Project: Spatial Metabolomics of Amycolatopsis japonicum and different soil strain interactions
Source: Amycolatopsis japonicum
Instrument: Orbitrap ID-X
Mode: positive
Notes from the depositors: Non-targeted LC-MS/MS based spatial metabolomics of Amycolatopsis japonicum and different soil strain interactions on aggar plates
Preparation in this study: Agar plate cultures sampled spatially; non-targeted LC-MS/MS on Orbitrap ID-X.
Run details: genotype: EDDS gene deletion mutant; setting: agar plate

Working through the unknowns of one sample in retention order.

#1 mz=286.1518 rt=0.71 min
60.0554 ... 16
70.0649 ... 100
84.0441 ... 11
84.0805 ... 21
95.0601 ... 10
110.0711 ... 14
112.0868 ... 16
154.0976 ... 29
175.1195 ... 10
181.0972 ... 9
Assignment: Low-mass fragments fit 154.0976 C7H12N3O+, 112.0868 C5H10N3+, 110.0711 C5H8N3+, 95.0601 C5H7N2+, 84.0805 C5H10N+, 84.0441 C4H6NO+, 70.0649 C4H8N+. Tentative formulas, best first: C11H20N5O4+ (score 0.10, explains 94%). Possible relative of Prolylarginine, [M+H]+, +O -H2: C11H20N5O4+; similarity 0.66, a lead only.

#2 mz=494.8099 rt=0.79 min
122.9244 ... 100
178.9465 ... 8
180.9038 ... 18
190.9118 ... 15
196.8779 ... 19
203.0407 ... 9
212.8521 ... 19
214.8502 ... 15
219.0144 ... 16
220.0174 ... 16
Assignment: Reads as inorganic or metal-containing ion.

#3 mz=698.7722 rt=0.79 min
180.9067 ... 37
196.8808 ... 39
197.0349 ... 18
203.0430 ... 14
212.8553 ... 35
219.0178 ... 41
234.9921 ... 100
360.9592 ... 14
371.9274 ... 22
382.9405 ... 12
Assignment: Reads as inorganic or metal-containing ion.

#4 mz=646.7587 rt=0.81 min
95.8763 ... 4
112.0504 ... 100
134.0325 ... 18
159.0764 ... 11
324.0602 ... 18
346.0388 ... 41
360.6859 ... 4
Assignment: Low-mass fragments fit 159.0764 C6H11N2O3+, 112.0504 C4H6N3O+.

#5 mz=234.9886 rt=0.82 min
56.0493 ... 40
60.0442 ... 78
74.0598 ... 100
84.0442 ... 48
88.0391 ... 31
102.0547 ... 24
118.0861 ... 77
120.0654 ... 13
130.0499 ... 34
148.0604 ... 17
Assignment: No confident match or formula.

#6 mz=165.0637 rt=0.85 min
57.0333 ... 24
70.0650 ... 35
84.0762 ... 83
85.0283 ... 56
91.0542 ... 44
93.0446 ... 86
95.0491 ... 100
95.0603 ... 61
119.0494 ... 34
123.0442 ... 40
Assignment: Low-mass fragments fit 95.0603 C5H7N2+, 95.0491 C6H7O+, 93.0446 C5H5N2+, 85.0283 C4H5O2+, 70.0650 C4H8N+, 57.0333 C3H5O+.

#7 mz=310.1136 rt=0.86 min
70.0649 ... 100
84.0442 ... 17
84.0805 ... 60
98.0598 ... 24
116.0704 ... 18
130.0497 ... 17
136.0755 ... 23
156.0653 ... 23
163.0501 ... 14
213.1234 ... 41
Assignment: C11H20NO9+; most likely C11H19NO9 as [M+H]+. No structure assigned. Likely class: Carboxylic acids and derivatives. This scan alone may not settle the call.
Structure candidates for C11H19NO9 [M+H]+, most likely first: 28% O=C(O)CCC(NCC(=O)C(O)C(O)C(O)CO)C(=O)O; 72% none of these
Peak assignments: 70.0649 = C4H8N+; 84.0442 = C4H6NO+; 84.0805 = C5H10N+; 98.0598 = C5H8NO+; 116.0704 = C5H10NO2+ loss of C6H10O7; 130.0497 = C5H8NO3+ loss of C6H12O6; 136.0755 = C8H10NO+ loss of C3H10O8; 156.0653 = C7H10NO3+ loss of C4H10O6

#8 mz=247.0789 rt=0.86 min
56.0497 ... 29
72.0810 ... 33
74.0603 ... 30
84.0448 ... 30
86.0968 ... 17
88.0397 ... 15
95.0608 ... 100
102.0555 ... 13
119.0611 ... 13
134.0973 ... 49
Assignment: Low-mass fragments fit 95.0608 C5H7N2+, 88.0397 C3H6NO2+, 84.0448 C4H6NO+, 74.0603 C3H8NO+, 72.0810 C4H10N+, 56.0497 C3H6N+.

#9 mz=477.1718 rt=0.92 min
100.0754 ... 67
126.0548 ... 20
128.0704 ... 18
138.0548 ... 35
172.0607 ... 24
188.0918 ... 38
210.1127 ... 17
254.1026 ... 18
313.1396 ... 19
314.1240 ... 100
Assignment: Tentative formulas, best first: C19H29N2O12+ (score 0.86, explains 96%). Under C19H29N2O12+: fragment formulas: 314.1240 C14H20NO7+, 313.1396 C14H21N2O6+, 254.1026 C12H16NO5+, 210.1127 C11H16NO3+, 188.0918 C8H14NO4+, 172.0607 C7H10NO4+, 138.0548 C7H8NO2+, 128.0704 C6H10NO2+, 126.0548 C6H8NO2+, 100.0754 C5H10NO+.

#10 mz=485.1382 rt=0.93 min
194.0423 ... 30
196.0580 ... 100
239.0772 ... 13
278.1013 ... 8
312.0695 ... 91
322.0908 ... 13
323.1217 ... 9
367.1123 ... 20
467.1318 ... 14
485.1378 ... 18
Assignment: C18H26N2NaO12+; most likely C18H26N2O12 as [M+Na]+. No structure assigned. This ion alone may not settle the call.
Peak assignments: 194.0423 = C7H9NNaO4+; 196.0580 = C7H11NNaO4+; 278.1013 = C14H16NO5+; 312.0695 = C11H15NNaO8+ loss of C7H11NO4; 322.0908 = C15H16NO7+ loss of C3H10NNaO5; 323.1217 = C13H20N2NaO6+ loss of C5H6O6; 367.1123 = C16H19N2O8+ loss of C2H7NaO4; 485.1378 = C18H26N2NaO12+ (precursor)

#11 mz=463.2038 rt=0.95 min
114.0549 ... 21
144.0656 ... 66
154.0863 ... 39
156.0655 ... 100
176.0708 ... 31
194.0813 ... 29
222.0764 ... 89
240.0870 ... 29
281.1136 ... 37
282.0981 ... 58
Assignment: Low-mass fragments fit 156.0655 C7H10NO3+, 154.0863 C8H12NO2+, 144.0656 C6H10NO3+, 114.0549 C5H8NO2+.

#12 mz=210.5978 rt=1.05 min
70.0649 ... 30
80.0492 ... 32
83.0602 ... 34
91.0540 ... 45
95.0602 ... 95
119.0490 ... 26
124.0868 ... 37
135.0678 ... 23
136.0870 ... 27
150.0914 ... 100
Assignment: Unassigned.

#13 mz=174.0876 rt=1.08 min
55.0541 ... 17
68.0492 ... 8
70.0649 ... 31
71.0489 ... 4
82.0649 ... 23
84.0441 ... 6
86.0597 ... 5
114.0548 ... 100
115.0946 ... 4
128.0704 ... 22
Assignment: C6H12N3O3+; most likely C6H11N3O3 as [M+H]+. No structure assigned.
Structure candidates for C6H11N3O3 [M+H]+, most likely first: 41% 2-oxoarginine, N=C(N)NCCCC(=O)C(=O)O; 4% 5-(hydrazinylmethylideneamino)-2-oxopentanoic acid, NN=CNCCCC(=O)C(=O)O; 55% none of these
Peak assignments: 55.0541 = C4H7+ loss of C2H5N3O3; 68.0492 = C4H6N+ loss of C2H6N2O3; 70.0649 = C4H8N+ loss of C2H4N2O3; 71.0489 = C4H7O+ loss of C2H5N3O2; 82.0649 = C5H8N+ loss of CH4N2O3; 84.0441 = C4H6NO+ loss of C2H6N2O2; 86.0597 = C4H8NO+ loss of C2H4N2O2; 114.0548 = C5H8NO2+ loss of CH4N2O

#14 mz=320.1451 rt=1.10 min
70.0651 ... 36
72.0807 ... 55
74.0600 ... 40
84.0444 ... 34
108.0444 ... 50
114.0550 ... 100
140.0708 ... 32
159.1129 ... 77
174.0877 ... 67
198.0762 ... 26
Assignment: Best ion formula, uncertain: C12H22N3O7+.
Structure candidates, most likely first: 21% 3''-deamino-3''-oxonicotianamine, O=C(O)C(=O)CCNC(CCN1CCC1C(=O)O)C(=O)O as [M+NH4]+; 6% Thr-Glu-Ala, CC(NC(=O)C(CCC(=O)O)NC(=O)C(N)C(C)O)C(=O)O as [M+H]+; 73% none of these
Peak assignments: 70.0651 = C4H8N+; 72.0807 = C4H10N+; 74.0600 = C3H8NO+; 84.0444 = C4H6NO+; 108.0444 = C6H6NO+; 114.0550 = C5H8NO2+; 140.0708 = C7H10NO2+ loss of C5H12N2O5; 159.1129 = C7H15N2O2+ loss of C5H7NO5; 174.0877 = C6H12N3O3+ loss of C6H10O4; 198.0762 = C9H12NO4+ loss of C3H10N2O3

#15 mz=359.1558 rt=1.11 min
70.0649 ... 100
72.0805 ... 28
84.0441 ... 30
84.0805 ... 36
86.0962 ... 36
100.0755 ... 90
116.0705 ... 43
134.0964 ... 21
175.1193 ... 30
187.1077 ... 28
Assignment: Low-mass fragments fit 134.0964 C9H12N+, 116.0705 C5H10NO2+, 100.0755 C5H10NO+, 86.0962 C5H12N+, 84.0805 C5H10N+, 84.0441 C4H6NO+, 72.0805 C4H10N+, 70.0649 C4H8N+. Tentative formulas, best first: C14H23N4O7+ (score 0.45, explains 96%).
